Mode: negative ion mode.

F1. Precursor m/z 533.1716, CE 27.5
strong (>30%): 191.0560 [C7H11O6-]
medium (5-30%): 85.0295 [C4H5O2-] 87.0087 [C3H3O3-] 129.0193 [C5H5O4-] 191.0200 [C6H7O7-]
Interpretation: Best ion formula, uncertain: C19H33O17-.

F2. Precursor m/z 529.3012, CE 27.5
strong (>30%): 253.0926 [C9H17O8-] 293.2119 [C18H29O3-]
medium (5-30%): 59.0137 [C2H3O2-] 89.0244 [C3H5O3-] 101.0244 [C4H5O3-] 195.1388 [C12H19O2-] 223.1337 [C13H19O3-] 275.2014 [C18H27O2-] 294.2152
weak (<5%): 71.0138 [C3H3O2-]
Interpretation: A weak lead: MGMG 18:3;O, C27H46O10, [M-H]-.

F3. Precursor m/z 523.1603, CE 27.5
strong (>30%): 125.0243 [C6H5O3-] 137.0243 [C7H5O3-] 145.0295 [C9H5O2-] 487.1973
medium (5-30%): 61.9882 80.9651 109.0295 [C6H5O2-] 111.0450 [C6H7O2-] 117.0344 [C8H5O-] 151.0400 [C8H7O3-] 160.0166 163.0397 [C9H7O3-] 165.0190 [C8H5O4-] 175.0399 [C10H7O3-] 229.0864 [C14H13O3-] 241.0867 [C15H13O3-] 349.1074 [C21H17O5-] 367.1185 [C21H19O6-]
Interpretation: Best ion formula, uncertain: C28H27O10-.

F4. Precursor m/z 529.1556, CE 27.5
strong (>30%): 93.0345 [C6H5O-] 173.0453 [C7H9O5-] 529.1565 [C23H29O14- precursor]
medium (5-30%): 67.0189 [C4H3O-] 71.0138 [C3H3O2-] 87.0087 [C3H3O3-] 96.9600 111.0452 [C6H7O2-] 134.0372 [C8H6O2-•] 191.0559 [C7H11O6-] 193.0502 [C10H9O4-] 367.1031 [C17H19O9-]
weak (<5%): 60.9930 [CHO3-] 69.0346 [C4H5O-] 149.0608 [C9H9O2-] 178.0268
Interpretation: [M-H]- of C23H30O14; a weak lead is COc1cc(C=CC(=O)OC2CC(O)(C(=O)O)CC(O)C2O)ccc1OC1OC(CO)C(O)C(O)C1O or something close to it.
Candidates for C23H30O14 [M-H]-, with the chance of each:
  COc1cc(C=CC(=O)OC2CC(O)(C(=O)O)CC(O)C2O)ccc1OC1OC(CO)C(O)C(O)C1O: 19%
  something else: 81%

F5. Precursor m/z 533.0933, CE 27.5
strong (>30%): 285.0400 [C15H9O6-] 387.1655 489.1035 [C23H21O12-]
medium (5-30%): 59.0138 [C2H3O2-] 96.9600 117.0346 [C8H5O-] 119.0500 [C8H7O-] 133.0295 [C8H5O2-] 137.0606 [C8H9O2-] 145.0293 [C9H5O2-] 151.0035 163.0398 [C9H7O3-] 163.1127 181.0505 [C9H9O4-] 284.0323 [C15H8O6-•]
weak (<5%): 87.0087 [C3H3O3-]
Interpretation: [M-H]- of C24H22O14; probably Luteolin 7-O-(6''-malonylglucoside), O=C(O)CC(=O)OCC1OC(Oc2cc(O)c3c(=O)cc(-c4ccc(O)c(O)c4)oc3c2)C(O)C(O)C1O or a near isomer.

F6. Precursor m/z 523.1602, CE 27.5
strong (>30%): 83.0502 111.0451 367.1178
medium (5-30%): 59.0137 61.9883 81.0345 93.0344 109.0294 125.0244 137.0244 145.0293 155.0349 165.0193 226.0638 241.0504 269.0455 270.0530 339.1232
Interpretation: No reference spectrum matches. Ranked ion formulas (unconfirmed): C28H27O10- (96% of fragment height). If right, neutral C28H28O10, [M-H]-. If C28H27O10-: peaks explained: 367.1178 C21H19O6-, 339.1232 C20H19O5-, 269.0455 C15H9O5-, 241.0504 C14H9O4-, 165.0193 C8H5O4-, 155.0349 C7H7O4-, 145.0293 C9H5O2-, 137.0244 C7H5O3-, 125.0244 C6H5O3-, 111.0451 C6H7O2-, 109.0294 C6H5O2-, 93.0344 C6H5O-, 83.0502 C5H7O-, 81.0345 C5H5O-, 59.0137 C2H3O2-.

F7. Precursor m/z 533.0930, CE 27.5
strong (>30%): 284.0321 [C15H8O6-•] 285.0399 [C15H9O6-] 489.1029 [C23H21O12-]
medium (5-30%): 96.9598 133.0296 [C8H5O2-] 429.0815 [C21H17O10-] 490.1062
weak (<5%): 151.0039
Interpretation: [M-H]- of C24H22O14; a weak lead is UNII-Y21Y84KXUM, O=C(O)CC(=O)OCC1OC(Oc2c(-c3ccc(O)cc3)oc3cc(O)cc(O)c3c2=O)C(O)C(O)C1O or something close to it. Likely class: Flavonoids.
Candidates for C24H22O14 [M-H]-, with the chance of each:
  UNII-Y21Y84KXUM, O=C(O)CC(=O)OCC1OC(Oc2c(-c3ccc(O)cc3)oc3cc(O)cc(O)c3c2=O)C(O)C(O)C1O: 35%
  O=C(O)CC(=O)OC1C(CO)OC(Oc2c(-c3ccc(O)cc3)oc3cc(O)cc(O)c3c2=O)C(O)C1O: 8%
  O=C(O)CC(=O)OC1C(O)C(CO)OC(Oc2c(-c3ccc(O)cc3)oc3cc(O)cc(O)c3c2=O)C1O: 7%
  something else: 50%

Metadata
Study organism: Salix chienii
Instrument: Q Exactive
Project: Reference metabolome of Salix chienii, several tissues, redundant spectra removed
